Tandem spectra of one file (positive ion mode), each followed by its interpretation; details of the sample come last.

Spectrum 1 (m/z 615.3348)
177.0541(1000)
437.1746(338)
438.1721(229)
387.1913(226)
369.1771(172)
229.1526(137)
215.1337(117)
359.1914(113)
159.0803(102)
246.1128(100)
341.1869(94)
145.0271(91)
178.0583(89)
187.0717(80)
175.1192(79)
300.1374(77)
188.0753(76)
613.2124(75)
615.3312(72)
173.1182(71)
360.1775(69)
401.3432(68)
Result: Fragments with one fitting formula: 173.1182 C9H17O3+. Elutes at 310 s.

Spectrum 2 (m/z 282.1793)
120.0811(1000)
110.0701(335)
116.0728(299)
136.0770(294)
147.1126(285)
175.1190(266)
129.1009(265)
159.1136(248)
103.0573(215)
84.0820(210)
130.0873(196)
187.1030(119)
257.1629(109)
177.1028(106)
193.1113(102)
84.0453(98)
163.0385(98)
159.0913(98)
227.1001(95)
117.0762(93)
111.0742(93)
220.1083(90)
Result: Fragments with one fitting formula: 147.1126 C6H15N2O2+, 84.0453 C4H6NO+. Elutes at 175 s.

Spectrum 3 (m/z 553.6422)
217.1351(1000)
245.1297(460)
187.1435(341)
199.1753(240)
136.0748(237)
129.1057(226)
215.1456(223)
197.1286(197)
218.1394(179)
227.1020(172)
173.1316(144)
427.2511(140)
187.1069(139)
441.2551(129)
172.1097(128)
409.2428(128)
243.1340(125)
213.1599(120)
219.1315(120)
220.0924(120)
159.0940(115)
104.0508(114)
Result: Fragments with one fitting formula: 173.1316 C13H17+. Elutes at 265 s.

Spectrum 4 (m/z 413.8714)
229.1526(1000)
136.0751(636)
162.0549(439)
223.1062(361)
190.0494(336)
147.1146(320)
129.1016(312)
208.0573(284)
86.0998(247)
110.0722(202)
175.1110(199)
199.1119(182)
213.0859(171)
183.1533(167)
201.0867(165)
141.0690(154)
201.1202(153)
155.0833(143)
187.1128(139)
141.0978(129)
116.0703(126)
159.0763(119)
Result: Fragments with one fitting formula: 159.0763 C6H11N2O3+, 141.0690 C11H9+, 116.0703 C5H10NO2+. Elutes at 169 s.

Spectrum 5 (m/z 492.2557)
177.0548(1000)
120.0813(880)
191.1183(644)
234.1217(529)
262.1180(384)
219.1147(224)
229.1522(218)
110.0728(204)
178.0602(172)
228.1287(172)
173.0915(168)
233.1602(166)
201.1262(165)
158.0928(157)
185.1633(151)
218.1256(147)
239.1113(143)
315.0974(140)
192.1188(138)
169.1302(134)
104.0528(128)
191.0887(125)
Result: Fragments with one fitting formula: 173.0915 C7H13N2O3+, 120.0813 C8H10N+. Often a marker: 120.0813 (phenylalanine immonium); isomers are possible. Elutes at 238 s.

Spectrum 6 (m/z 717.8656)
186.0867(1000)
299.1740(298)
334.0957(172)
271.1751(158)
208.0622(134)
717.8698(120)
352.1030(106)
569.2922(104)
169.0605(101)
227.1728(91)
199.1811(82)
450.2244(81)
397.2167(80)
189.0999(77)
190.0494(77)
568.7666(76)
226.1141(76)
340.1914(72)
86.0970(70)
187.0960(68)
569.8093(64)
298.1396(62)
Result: Fragments with one fitting formula: 169.0605 C7H9N2O3+, 86.0970 C5H12N+. Elutes at 210 s.

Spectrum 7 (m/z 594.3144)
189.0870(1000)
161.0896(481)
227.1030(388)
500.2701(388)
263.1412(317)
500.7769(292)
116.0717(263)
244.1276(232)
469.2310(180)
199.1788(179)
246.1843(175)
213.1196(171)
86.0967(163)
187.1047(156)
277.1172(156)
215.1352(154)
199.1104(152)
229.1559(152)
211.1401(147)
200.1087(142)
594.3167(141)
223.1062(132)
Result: Fragments with one fitting formula: 86.0967 C5H12N+. Often a marker: 86.0967 (leucine or isoleucine immonium); isomers are possible. Elutes at 220 s.

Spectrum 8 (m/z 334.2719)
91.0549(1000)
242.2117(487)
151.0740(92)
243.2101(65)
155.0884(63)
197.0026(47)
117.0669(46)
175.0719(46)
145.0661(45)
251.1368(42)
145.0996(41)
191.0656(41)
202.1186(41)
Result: Fragments with one fitting formula: 91.0549 C7H7+. Often a marker: 91.0549 (benzyl or tropylium); isomers are possible. Ranked ion formulas (unconfirmed): C21H36NO2+ 0.37. Elutes at 316 s.

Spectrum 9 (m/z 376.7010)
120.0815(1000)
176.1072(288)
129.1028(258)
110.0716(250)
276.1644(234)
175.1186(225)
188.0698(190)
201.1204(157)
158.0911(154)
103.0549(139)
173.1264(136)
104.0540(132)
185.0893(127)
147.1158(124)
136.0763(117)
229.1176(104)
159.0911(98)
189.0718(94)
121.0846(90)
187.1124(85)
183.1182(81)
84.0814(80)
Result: Fragments with one fitting formula: 159.0911 C10H11N2+, 136.0763 C8H10NO+, 129.1028 C6H13N2O+, 120.0815 C8H10N+, 103.0549 C8H7+, 84.0814 C5H10N+. Often a marker: 120.0815 (phenylalanine immonium); isomers are possible. Elutes at 181 s.

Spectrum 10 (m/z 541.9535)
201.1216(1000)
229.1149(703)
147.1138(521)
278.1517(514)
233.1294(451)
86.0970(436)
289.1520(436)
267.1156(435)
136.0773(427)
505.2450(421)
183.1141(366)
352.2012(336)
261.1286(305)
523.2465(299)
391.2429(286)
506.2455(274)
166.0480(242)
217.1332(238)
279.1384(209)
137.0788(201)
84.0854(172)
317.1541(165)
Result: Fragments with one fitting formula: 86.0970 C5H12N+. Often a marker: 86.0970 (leucine or isoleucine immonium); isomers are possible. Elutes at 280 s.

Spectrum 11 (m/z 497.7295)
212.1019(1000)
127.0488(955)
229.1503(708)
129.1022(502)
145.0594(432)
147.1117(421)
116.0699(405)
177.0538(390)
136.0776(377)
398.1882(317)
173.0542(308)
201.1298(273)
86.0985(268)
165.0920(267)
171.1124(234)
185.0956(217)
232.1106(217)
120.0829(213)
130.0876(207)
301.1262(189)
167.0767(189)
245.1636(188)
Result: Fragments with one fitting formula: 116.0699 C5H10NO2+. Elutes at 237 s.

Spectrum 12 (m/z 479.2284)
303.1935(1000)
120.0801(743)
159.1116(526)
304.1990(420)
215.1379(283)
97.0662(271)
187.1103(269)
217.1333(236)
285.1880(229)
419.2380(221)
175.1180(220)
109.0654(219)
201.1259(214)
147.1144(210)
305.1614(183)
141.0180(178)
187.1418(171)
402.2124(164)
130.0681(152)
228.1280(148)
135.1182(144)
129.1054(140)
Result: Fragments with one fitting formula: 120.0801 C8H10N+, 109.0654 C7H9O+. Often a marker: 120.0801 (phenylalanine immonium); isomers are possible. Elutes at 248 s.

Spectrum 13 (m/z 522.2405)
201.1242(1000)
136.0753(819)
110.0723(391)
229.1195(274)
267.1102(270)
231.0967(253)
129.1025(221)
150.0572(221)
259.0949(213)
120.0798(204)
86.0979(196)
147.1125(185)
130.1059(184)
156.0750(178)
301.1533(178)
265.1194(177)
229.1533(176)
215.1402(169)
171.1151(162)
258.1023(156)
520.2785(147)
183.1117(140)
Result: Fragments with one fitting formula: 147.1125 C6H15N2O2+, 129.1025 C6H13N2O+. Elutes at 193 s.

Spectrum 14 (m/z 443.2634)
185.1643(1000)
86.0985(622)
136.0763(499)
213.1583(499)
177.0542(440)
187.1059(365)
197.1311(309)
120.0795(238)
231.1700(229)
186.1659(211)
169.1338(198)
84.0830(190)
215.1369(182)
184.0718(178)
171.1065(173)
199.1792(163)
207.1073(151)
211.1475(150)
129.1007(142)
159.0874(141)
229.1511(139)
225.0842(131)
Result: Fragments with one fitting formula: 169.1338 C9H17N2O+, 136.0763 C8H10NO+. Often a marker: 136.0763 (tyrosine immonium); isomers are possible. Elutes at 229 s.

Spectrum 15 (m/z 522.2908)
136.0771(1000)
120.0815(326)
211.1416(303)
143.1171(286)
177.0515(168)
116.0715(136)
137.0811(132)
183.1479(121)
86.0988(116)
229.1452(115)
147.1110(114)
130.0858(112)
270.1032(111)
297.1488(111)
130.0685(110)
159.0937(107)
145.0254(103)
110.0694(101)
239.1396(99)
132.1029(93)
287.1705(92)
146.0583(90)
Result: Fragments with one fitting formula: 120.0815 C8H10N+, 116.0715 C5H10NO2+. Often a marker: 120.0815 (phenylalanine immonium); isomers are possible. Elutes at 229 s.

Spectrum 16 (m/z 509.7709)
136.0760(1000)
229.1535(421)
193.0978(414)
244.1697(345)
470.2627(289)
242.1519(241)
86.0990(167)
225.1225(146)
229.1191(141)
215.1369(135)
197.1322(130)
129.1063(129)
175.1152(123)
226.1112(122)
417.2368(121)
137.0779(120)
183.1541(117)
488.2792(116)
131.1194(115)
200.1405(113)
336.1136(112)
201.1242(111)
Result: Fragments with one fitting formula: 136.0760 C8H10NO+. Often a marker: 136.0760 (tyrosine immonium); isomers are possible. Elutes at 212 s.

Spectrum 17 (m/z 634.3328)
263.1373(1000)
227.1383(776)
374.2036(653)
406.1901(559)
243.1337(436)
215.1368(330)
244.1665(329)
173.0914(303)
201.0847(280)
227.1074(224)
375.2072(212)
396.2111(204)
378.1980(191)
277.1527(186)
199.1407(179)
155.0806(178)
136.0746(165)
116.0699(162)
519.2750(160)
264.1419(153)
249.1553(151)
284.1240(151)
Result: Fragments with one fitting formula: 173.0914 C7H13N2O3+, 116.0699 C5H10NO2+. Elutes at 211 s.

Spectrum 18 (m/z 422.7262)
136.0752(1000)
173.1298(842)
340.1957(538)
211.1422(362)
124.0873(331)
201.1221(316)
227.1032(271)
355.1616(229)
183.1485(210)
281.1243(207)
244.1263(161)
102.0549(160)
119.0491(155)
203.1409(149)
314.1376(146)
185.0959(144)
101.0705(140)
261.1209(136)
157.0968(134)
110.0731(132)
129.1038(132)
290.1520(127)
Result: Fragments with one fitting formula: 102.0549 C4H8NO2+, 101.0705 C4H9N2O+. Elutes at 210 s.

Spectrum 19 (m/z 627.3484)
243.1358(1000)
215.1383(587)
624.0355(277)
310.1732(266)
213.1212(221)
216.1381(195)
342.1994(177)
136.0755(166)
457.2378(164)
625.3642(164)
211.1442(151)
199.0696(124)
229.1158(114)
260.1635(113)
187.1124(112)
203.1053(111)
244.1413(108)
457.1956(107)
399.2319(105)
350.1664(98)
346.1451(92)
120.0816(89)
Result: Fragments with one fitting formula: 120.0816 C8H10N+. Elutes at 214 s.

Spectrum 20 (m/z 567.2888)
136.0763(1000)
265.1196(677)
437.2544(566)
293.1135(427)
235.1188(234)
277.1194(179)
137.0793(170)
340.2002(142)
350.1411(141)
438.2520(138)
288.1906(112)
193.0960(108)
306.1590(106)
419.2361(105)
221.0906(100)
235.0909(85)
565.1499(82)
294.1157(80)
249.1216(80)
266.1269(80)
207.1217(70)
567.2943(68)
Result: Fragments with one fitting formula: 136.0763 C8H10NO+. Often a marker: 136.0763 (tyrosine immonium); isomers are possible. Elutes at 237 s.

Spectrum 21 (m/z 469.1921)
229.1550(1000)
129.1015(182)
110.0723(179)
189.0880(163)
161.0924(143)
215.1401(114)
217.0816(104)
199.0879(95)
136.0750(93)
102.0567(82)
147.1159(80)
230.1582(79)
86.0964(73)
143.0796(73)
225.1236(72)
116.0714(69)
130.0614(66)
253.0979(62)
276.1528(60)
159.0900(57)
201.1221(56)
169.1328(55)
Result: Fragments with one fitting formula: 116.0714 C5H10NO2+, 86.0964 C5H12N+. Elutes at 198 s.

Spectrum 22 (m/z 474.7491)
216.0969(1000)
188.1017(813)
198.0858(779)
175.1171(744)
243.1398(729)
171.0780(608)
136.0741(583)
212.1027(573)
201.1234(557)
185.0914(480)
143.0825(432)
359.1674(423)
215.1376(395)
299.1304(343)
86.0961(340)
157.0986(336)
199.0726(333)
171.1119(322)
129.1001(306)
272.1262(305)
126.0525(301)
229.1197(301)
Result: Fragments with one fitting formula: 86.0961 C5H12N+. Often a marker: 86.0961 (leucine or isoleucine immonium); isomers are possible. Elutes at 191 s.

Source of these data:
Organism or sample type: Mus musculus
MS platform: maXis
Preparation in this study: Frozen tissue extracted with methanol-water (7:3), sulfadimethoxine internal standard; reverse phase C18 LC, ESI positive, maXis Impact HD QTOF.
Run details: health: healthy; treatment: gavage of Glycocholic acid; background: antibiotic treated (ampicillin, vancomycin, neomycin, metronidazole); material: caecum; method: C18 reverse phase, ESI positive, maXis Impact HD; extract: methanol-water (7:3)
Title: Antibiotic Mice All Tissue
